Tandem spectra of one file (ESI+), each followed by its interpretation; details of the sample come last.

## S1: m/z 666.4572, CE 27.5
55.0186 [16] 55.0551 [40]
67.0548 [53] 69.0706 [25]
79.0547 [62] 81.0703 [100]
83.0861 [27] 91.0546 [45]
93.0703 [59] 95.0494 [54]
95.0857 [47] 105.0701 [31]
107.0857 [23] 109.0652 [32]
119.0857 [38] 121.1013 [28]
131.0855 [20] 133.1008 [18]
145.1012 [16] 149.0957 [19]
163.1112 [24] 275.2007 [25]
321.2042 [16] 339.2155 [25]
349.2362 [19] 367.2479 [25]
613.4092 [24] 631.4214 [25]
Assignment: Best ion formula, uncertain: C37H64NO9+. (p = 0.76).
Annotated peaks: 631.4214 C37H59O8+ loss of H2O + NH3 | 613.4092 C37H57O7+ loss of 2 H2O + NH3 | 367.2479 C21H35O5+ | 349.2362 C21H33O4+ | 339.2155 C19H31O5+ | 275.2007 C18H27O2+ | 163.1112 C11H15O+ | 149.0957 C10H13O+ | 145.1012 C11H13+ | 133.1008 C10H13+ | 131.0855 C10H11+ | 121.1013 C9H13+ | 119.0857 C9H11+ | 109.0652 C7H9O+ | 107.0857 C8H11+ | 105.0701 C8H9+ | 95.0857 C7H11+ | 95.0494 C6H7O+ | 93.0703 C7H9+ | 91.0546 C7H7+ | 83.0861 C6H11+ | 81.0703 C6H9+ | 79.0547 C6H7+ | 69.0706 C5H9+ | 67.0548 C5H7+ | 55.0551 C4H7+ | 55.0186 C3H3O+

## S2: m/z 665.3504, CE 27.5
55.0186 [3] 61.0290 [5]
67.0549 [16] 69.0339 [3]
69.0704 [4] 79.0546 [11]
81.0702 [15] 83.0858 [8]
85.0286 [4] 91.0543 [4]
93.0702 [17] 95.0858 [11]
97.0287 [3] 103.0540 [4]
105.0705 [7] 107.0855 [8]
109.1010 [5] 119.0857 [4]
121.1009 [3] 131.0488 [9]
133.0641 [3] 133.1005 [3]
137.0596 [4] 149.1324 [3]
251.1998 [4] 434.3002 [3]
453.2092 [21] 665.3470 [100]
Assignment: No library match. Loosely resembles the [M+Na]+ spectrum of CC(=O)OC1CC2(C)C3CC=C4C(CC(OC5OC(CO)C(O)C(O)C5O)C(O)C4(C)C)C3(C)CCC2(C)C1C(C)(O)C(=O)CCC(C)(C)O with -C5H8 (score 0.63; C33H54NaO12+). Tentative formulas, best first: C28H58O15P+ (score 0.16, explains 100%); C33H54NaO12+ (score 0.11, explains 100%). Fragments with one fitting formula: 149.1324 C11H17+, 121.1009 C9H13+, 119.0857 C9H11+, 109.1010 C8H13+, 107.0855 C8H11+, 105.0705 C8H9+, 103.0540 C8H7+, 97.0287 C5H5O2+, 95.0858 C7H11+, 93.0702 C7H9+, 91.0543 C7H7+, 85.0286 C4H5O2+, 83.0858 C6H11+, 81.0702 C6H9+, 79.0546 C6H7+, 69.0704 C5H9+, 69.0339 C4H5O+, 67.0549 C5H7+, 61.0290 C2H5O2+. Commonly read as 91.0543 (benzyl or tropylium), though other structures fit.

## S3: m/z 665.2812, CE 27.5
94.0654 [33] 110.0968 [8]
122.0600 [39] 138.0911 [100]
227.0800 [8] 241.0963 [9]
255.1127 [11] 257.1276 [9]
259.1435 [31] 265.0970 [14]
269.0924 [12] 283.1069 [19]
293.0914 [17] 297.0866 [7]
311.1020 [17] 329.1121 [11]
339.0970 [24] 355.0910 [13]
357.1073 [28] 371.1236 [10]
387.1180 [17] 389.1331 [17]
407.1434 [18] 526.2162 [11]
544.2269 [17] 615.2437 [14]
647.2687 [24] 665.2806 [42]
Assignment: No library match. No confident formula. Fragments with one fitting formula: 138.0911 C8H12NO+, 122.0600 C7H8NO+, 110.0968 C7H12N+, 94.0654 C6H8N+.

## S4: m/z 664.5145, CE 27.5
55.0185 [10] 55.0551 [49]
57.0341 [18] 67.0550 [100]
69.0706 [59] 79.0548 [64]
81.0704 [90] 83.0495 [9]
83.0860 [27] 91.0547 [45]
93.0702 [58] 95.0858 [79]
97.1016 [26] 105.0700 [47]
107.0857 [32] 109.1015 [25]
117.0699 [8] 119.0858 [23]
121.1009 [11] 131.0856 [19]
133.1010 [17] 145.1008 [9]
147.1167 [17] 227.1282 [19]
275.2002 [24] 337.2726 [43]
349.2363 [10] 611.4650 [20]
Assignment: Best ion formula, uncertain: C39H70NO7+.
Annotated peaks: 611.4650 C39H63O5+ loss of 2 H2O + NH3 | 349.2363 C21H33O4+ | 337.2726 C21H37O3+ | 275.2002 C18H27O2+ | 227.1282 C12H19O4+ | 147.1167 C11H15+ | 145.1008 C11H13+ | 133.1010 C10H13+ | 131.0856 C10H11+ | 121.1009 C9H13+ | 119.0858 C9H11+ | 117.0699 C9H9+ | 109.1015 C8H13+ | 107.0857 C8H11+ | 105.0700 C8H9+ | 97.1016 C7H13+ | 95.0858 C7H11+ | 93.0702 C7H9+ | 91.0547 C7H7+ | 83.0860 C6H11+ | 83.0495 C5H7O+ | 81.0704 C6H9+ | 79.0548 C6H7+ | 69.0706 C5H9+ | 67.0550 C5H7+ | 57.0341 C3H5O+ | 55.0551 C4H7+ | 55.0185 C3H3O+

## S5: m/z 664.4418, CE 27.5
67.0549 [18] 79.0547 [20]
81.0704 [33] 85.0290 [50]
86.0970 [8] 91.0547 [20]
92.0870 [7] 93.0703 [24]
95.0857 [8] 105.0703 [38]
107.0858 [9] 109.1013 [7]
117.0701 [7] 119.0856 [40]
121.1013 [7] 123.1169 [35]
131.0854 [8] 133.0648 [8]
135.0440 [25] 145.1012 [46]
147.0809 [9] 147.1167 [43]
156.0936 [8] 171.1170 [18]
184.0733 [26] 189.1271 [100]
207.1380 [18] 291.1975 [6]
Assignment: C37H62NO9+; most likely C37H58O9 as [M+NH4]+. No structure assigned. (p = 0.77).
Annotated peaks: 207.1380 C13H19O2+ | 189.1271 C13H17O+ | 184.0733 C9H12O4+• | 171.1170 C13H15+ | 147.1167 C11H15+ | 147.0809 C10H11O+ | 145.1012 C11H13+ | 135.0440 C8H7O2+ | 133.0648 C9H9O+ | 131.0854 C10H11+ | 123.1169 C9H15+ | 121.1013 C9H13+ | 119.0856 C9H11+ | 117.0701 C9H9+ | 109.1013 C8H13+ | 107.0858 C8H11+ | 105.0703 C8H9+ | 95.0857 C7H11+ | 93.0703 C7H9+ | 91.0547 C7H7+ | 85.0290 C4H5O2+ | 81.0704 C6H9+ | 79.0547 C6H7+ | 67.0549 C5H7+

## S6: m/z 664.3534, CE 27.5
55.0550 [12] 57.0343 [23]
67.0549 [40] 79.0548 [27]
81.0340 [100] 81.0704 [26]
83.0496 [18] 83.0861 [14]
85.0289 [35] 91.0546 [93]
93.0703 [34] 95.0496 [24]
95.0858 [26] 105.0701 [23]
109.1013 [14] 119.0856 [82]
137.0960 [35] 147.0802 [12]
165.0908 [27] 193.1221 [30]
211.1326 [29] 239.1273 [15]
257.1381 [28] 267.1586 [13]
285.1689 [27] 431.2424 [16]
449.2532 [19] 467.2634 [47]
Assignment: Tentatively the lipid MGDG 22:4;O4 (C31H50O14, [M+NH4]+). (p = 0.73).
Annotated peaks: 467.2634 C25H39O8+ | 285.1689 C15H25O5+ | 267.1586 C15H23O4+ | 257.1381 C13H21O5+ | 239.1273 C13H19O4+ | 211.1326 C12H19O3+ | 193.1221 C12H17O2+ | 165.0908 C10H13O2+ | 147.0802 C10H11O+ | 137.0960 C9H13O+ | 119.0856 C9H11+ | 109.1013 C8H13+ | 105.0701 C8H9+ | 95.0858 C7H11+ | 95.0496 C6H7O+ | 93.0703 C7H9+ | 91.0546 C7H7+ | 85.0289 C4H5O2+ | 83.0861 C6H11+ | 83.0496 C5H7O+ | 81.0704 C6H9+ | 81.0340 C5H5O+ | 79.0548 C6H7+ | 67.0549 C5H7+ | 57.0343 C3H5O+ | 55.0550 C4H7+

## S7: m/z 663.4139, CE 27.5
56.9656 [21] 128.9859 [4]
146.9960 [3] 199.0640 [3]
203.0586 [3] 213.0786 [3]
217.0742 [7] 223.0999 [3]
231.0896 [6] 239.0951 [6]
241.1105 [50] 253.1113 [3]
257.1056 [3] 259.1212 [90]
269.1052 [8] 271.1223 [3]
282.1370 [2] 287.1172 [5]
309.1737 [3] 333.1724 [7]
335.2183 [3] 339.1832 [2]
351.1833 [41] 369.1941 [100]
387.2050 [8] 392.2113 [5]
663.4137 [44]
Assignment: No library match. Tentative formulas, best first: C36H60N2O7P+ (score 0.09, explains 91%).

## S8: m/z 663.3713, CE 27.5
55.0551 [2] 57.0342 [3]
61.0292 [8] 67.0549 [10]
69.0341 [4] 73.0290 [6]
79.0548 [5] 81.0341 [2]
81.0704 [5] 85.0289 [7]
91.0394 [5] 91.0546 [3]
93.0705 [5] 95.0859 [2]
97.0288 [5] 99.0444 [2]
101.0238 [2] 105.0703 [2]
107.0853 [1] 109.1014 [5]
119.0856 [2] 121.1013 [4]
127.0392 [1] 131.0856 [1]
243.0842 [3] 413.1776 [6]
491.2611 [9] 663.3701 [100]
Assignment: Best ion formula, uncertain: C34H56NaO11+. (p = 0.56).
Annotated peaks: 663.3701 precursor | 491.2611 C25H40NaO8+ | 413.1776 C18H30NaO9+ | 243.0842 C9H16NaO6+ | 131.0856 C10H11+ | 127.0392 C6H7O3+ | 121.1013 C9H13+ | 119.0856 C9H11+ | 109.1014 C8H13+ | 107.0853 C8H11+ | 105.0703 C8H9+ | 101.0238 C4H5O3+ | 99.0444 C5H7O2+ | 97.0288 C5H5O2+ | 95.0859 C7H11+ | 93.0705 C7H9+ | 91.0546 C7H7+ | 91.0394 C3H7O3+ | 85.0289 C4H5O2+ | 81.0704 C6H9+ | 81.0341 C5H5O+ | 79.0548 C6H7+ | 73.0290 C3H5O2+ | 69.0341 C4H5O+ | 67.0549 C5H7+ | 61.0292 C2H5O2+ | 57.0342 C3H5O+ | 55.0551 C4H7+

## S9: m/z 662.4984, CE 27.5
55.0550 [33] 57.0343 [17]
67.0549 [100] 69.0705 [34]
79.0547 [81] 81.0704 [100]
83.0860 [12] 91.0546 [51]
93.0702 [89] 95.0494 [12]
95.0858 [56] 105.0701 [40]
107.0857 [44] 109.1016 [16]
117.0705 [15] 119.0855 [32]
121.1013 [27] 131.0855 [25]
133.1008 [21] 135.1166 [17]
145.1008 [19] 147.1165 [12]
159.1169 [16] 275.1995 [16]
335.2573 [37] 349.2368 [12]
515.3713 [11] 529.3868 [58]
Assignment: Best ion formula, uncertain: C39H68NO7+. (p = 0.59).
Annotated peaks: 349.2368 C21H33O4+ | 335.2573 C21H35O3+ | 159.1169 C12H15+ | 147.1165 C11H15+ | 145.1008 C11H13+ | 135.1166 C10H15+ | 133.1008 C10H13+ | 131.0855 C10H11+ | 121.1013 C9H13+ | 119.0855 C9H11+ | 117.0705 C9H9+ | 109.1016 C8H13+ | 107.0857 C8H11+ | 105.0701 C8H9+ | 95.0858 C7H11+ | 95.0494 C6H7O+ | 93.0702 C7H9+ | 91.0546 C7H7+ | 83.0860 C6H11+ | 81.0704 C6H9+ | 79.0547 C6H7+ | 69.0705 C5H9+ | 67.0549 C5H7+ | 57.0343 C3H5O+ | 55.0550 C4H7+

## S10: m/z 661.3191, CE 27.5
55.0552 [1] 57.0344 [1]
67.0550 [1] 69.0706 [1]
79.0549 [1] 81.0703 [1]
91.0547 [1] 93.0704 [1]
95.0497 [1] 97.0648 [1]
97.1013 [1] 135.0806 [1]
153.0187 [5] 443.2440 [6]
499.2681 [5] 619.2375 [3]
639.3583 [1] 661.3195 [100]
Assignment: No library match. Tentative formulas, best first: C33H50NaO12+ (score 0.20, explains 73%). Losses from the precursor: C6H10O5 to 499.2681. Fragments with one fitting formula: 135.0806 C9H11O+, 97.1013 C7H13+, 97.0648 C6H9O+, 95.0497 C6H7O+, 93.0704 C7H9+, 91.0547 C7H7+, 81.0703 C6H9+, 79.0549 C6H7+, 69.0706 C5H9+. Commonly read as 91.0547 (benzyl or tropylium), though other structures fit.

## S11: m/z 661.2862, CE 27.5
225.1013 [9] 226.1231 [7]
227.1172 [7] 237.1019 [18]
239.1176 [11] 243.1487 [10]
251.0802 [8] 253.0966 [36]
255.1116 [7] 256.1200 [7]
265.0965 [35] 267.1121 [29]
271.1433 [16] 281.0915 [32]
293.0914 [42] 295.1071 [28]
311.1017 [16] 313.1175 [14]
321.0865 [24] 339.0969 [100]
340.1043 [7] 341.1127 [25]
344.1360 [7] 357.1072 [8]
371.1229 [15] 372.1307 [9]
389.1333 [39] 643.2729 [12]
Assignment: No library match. Tentative formulas, best first: C35H41N4O9+ (score 0.17, explains 93%).

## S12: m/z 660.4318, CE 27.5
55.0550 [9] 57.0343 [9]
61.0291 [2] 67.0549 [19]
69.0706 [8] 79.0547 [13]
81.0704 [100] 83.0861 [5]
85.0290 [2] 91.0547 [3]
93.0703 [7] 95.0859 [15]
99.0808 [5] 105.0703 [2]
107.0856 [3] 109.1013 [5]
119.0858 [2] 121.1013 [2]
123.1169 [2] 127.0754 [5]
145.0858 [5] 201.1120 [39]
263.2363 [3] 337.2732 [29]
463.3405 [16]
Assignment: Best ion formula, uncertain: C34H62NO11+. (p = 0.52).
Annotated peaks: 463.3405 C28H47O5+ | 337.2732 C21H37O3+ | 201.1120 C10H17O4+ | 145.0858 C7H13O3+ | 127.0754 C7H11O2+ | 109.1013 C8H13+ | 99.0808 C6H11O+ | 95.0859 C7H11+ | 93.0703 C7H9+ | 83.0861 C6H11+ | 81.0704 C6H9+ | 79.0547 C6H7+ | 69.0706 C5H9+ | 67.0549 C5H7+ | 57.0343 C3H5O+ | 55.0550 C4H7+

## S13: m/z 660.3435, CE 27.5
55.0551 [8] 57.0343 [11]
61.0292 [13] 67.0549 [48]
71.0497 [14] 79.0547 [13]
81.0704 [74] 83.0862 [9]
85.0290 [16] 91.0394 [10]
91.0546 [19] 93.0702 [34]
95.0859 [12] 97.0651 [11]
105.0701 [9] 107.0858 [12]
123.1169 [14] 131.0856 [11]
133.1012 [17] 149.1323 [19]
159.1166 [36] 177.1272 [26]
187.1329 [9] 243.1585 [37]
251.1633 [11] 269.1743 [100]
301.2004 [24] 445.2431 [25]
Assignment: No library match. Tentative formulas, best first: C41H46N3O5+ (score 0.09, explains 91%). Fragments with one fitting formula: 159.1166 C12H15+, 149.1323 C11H17+, 133.1012 C10H13+, 131.0856 C10H11+, 123.1169 C9H15+, 107.0858 C8H11+, 105.0701 C8H9+, 97.0651 C6H9O+, 95.0859 C7H11+, 93.0702 C7H9+, 91.0546 C7H7+, 91.0394 C3H7O3+, 85.0290 C4H5O2+, 83.0862 C6H11+, 81.0704 C6H9+, 79.0547 C6H7+, 71.0497 C4H7O+, 67.0549 C5H7+. Commonly read as 91.0546 (benzyl or tropylium), though other structures fit.

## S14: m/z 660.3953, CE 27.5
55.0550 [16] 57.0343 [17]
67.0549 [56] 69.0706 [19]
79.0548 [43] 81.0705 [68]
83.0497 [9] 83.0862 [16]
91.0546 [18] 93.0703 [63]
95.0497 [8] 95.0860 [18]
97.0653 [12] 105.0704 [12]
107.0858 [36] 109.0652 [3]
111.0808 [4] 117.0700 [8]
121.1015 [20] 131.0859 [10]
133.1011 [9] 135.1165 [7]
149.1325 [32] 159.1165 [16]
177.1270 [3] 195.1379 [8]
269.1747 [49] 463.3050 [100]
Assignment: C33H58NO12+; most likely C33H54O12 as [M+NH4]+. No structure assigned. (p = 0.81).
Annotated peaks: 463.3050 C27H43O6+ | 269.1747 C15H25O4+ | 195.1379 C12H19O2+ | 159.1165 C12H15+ | 149.1325 C11H17+ | 135.1165 C10H15+ | 133.1011 C10H13+ | 131.0859 C10H11+ | 121.1015 C9H13+ | 117.0700 C9H9+ | 111.0808 C7H11O+ | 107.0858 C8H11+ | 105.0704 C8H9+ | 97.0653 C6H9O+ | 95.0860 C7H11+ | 95.0497 C6H7O+ | 93.0703 C7H9+ | 91.0546 C7H7+ | 83.0862 C6H11+ | 83.0497 C5H7O+ | 81.0705 C6H9+ | 79.0548 C6H7+ | 69.0706 C5H9+ | 67.0549 C5H7+ | 57.0343 C3H5O+ | 55.0550 C4H7+

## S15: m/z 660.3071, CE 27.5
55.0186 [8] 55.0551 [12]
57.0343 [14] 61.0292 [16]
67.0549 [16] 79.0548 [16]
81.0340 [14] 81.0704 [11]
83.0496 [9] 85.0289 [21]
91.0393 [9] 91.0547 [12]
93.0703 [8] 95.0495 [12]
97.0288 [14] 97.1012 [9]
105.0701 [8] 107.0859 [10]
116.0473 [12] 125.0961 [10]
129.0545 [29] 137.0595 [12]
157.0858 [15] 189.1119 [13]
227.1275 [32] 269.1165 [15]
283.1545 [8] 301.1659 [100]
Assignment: C27H50NO17+; most likely C27H46O17 as [M+NH4]+. No structure assigned. (p = 0.75).
Annotated peaks: 301.1659 C15H25O6+ | 283.1545 C15H23O5+ | 269.1165 C17H17O3+ | 227.1275 C12H19O4+ | 189.1119 C9H17O4+ | 157.0858 C8H13O3+ | 137.0595 C8H9O2+ | 129.0545 C6H9O3+ | 125.0961 C8H13O+ | 107.0859 C8H11+ | 105.0701 C8H9+ | 97.1012 C7H13+ | 97.0288 C5H5O2+ | 95.0495 C6H7O+ | 93.0703 C7H9+ | 91.0547 C7H7+ | 91.0393 C3H7O3+ | 85.0289 C4H5O2+ | 83.0496 C5H7O+ | 81.0704 C6H9+ | 81.0340 C5H5O+ | 79.0548 C6H7+ | 67.0549 C5H7+ | 61.0292 C2H5O2+ | 57.0343 C3H5O+ | 55.0551 C4H7+ | 55.0186 C3H3O+
Possible structures for C27H46O17 [M+NH4]+ (probability): 0.19 OCC1OC(OC2CC(O)C3CC(OC4OC(CO)C(O)C(O)C4O)C(C4CC(O)C(O)C(O)C4)OC3C2)C(O)C(O)C1O | 0.12 OCC1OC(OC2CC(O)CC3OC(C4CC(O)C(O)C(O)C4)C(OC4OC(CO)C(O)C(O)C4O)CC23)C(O)C(O)C1O | 0.12 OCC1OC(OC2CC3CC(OC4OC(CO)C(O)C(O)C4O)C(C4CC(O)C(O)C(O)C4)OC3CC2O)C(O)C(O)C1O | 0.10 OCC1OC(OCC2OC(OC3CC4C(O)CC(O)CC4OC3C3CC(O)C(O)C(O)C3)C(O)C(O)C2O)C(O)C(O)C1O | 0.07 OCC1OC(OC2CC(C3OC4CC(O)CC(O)C4CC3OC3OC(CO)C(O)C(O)C3O)CC(O)C2O)C(O)C(O)C1O | 0.40 other

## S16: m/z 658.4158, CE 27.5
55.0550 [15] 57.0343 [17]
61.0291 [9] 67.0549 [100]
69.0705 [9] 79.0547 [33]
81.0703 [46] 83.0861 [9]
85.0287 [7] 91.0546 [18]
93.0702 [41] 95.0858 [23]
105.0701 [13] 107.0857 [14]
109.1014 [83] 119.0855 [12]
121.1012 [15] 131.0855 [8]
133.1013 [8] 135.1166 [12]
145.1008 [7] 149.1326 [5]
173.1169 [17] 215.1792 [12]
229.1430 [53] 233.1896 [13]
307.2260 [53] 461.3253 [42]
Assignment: C34H60NO11+; most likely C34H56O11 as [M+NH4]+. No structure assigned. (p = 0.84).
Annotated peaks: 461.3253 C28H45O5+ | 307.2260 C19H31O3+ | 233.1896 C16H25O+ | 229.1430 C12H21O4+ | 215.1792 C16H23+ | 173.1169 C9H17O3+ | 149.1326 C11H17+ | 145.1008 C11H13+ | 135.1166 C10H15+ | 133.1013 C10H13+ | 131.0855 C10H11+ | 121.1012 C9H13+ | 119.0855 C9H11+ | 109.1014 C8H13+ | 107.0857 C8H11+ | 105.0701 C8H9+ | 95.0858 C7H11+ | 93.0702 C7H9+ | 91.0546 C7H7+ | 85.0287 C4H5O2+ | 83.0861 C6H11+ | 81.0703 C6H9+ | 79.0547 C6H7+ | 69.0705 C5H9+ | 67.0549 C5H7+ | 61.0291 C2H5O2+ | 57.0343 C3H5O+ | 55.0550 C4H7+

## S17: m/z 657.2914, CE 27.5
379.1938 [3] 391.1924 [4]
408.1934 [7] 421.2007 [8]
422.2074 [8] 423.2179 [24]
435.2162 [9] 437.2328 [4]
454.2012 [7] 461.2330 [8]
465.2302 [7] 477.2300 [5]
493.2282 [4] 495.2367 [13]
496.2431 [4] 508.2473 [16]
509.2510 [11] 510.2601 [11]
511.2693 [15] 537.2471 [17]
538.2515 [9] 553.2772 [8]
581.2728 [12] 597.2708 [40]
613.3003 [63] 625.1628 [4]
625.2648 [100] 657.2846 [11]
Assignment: C36H41N4O8+; most likely C36H40N4O8 as [M+H]+. No structure assigned. Likely class: Tetrapyrroles and derivatives. (p = 0.90).
Annotated peaks: 657.2846 precursor | 625.2648 C35H37N4O7+ loss of CH4O | 613.3003 C35H41N4O6+ loss of CO2 | 597.2708 C34H37N4O6+ loss of C2H4O2 | 510.2601 C28H36N3O6+ | 509.2510 C28H35N3O6+• | 477.2300 C30H29N4O2+ | 454.2012 C29H28NO4+ | 435.2162 C27H31O5+ | 422.2074 C24H28N3O4+ | 421.2007 C26H29O5+

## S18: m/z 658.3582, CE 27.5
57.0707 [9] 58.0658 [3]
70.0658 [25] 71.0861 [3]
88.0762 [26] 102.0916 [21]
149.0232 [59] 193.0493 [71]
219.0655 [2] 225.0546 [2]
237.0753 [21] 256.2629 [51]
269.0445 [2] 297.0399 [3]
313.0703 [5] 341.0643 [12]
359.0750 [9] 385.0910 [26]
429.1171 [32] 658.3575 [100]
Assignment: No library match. Tentative formulas, best first: C36H52NO10+ (score 0.59, explains 90%). Under C36H52NO10+: assigned ions: 429.1171 C22H21O9+, 385.0910 C20H17O8+, 359.0750 C18H15O8+, 313.0703 C17H13O6+, 297.0399 C16H9O6+, 256.2629 C16H34NO+, 237.0753 C12H13O5+, 193.0493 C10H9O4+, 149.0232 C8H5O3+, 71.0861 C5H11+, 57.0707 C4H9+.

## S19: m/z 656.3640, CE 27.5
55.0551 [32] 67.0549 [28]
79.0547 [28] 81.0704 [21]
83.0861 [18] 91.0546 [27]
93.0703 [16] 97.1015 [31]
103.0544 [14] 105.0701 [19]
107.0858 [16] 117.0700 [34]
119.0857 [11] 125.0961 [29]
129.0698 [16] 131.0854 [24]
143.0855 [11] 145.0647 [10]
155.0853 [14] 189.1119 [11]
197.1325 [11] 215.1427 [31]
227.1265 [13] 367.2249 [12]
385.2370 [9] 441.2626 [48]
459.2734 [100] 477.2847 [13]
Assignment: C33H54NO12+; most likely C33H50O12 as [M+NH4]+. No structure assigned. (p = 0.81).
Annotated peaks: 477.2847 C27H41O7+ | 459.2734 C27H39O6+ | 385.2370 C24H33O4+ | 215.1427 C15H19O+ | 197.1325 C15H17+ | 189.1119 C9H17O4+ | 155.0853 C12H11+ | 145.0647 C10H9O+ | 143.0855 C11H11+ | 131.0854 C10H11+ | 129.0698 C10H9+ | 125.0961 C8H13O+ | 119.0857 C9H11+ | 117.0700 C9H9+ | 107.0858 C8H11+ | 105.0701 C8H9+ | 103.0544 C8H7+ | 97.1015 C7H13+ | 93.0703 C7H9+ | 91.0546 C7H7+ | 83.0861 C6H11+ | 81.0704 C6H9+ | 79.0547 C6H7+ | 67.0549 C5H7+ | 55.0551 C4H7+

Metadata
Organism listed for the study: Cycas revoluta
Instrument: Q Exactive
Study: Reference metabolome of Cycas revoluta, several tissues, redundant spectra removed
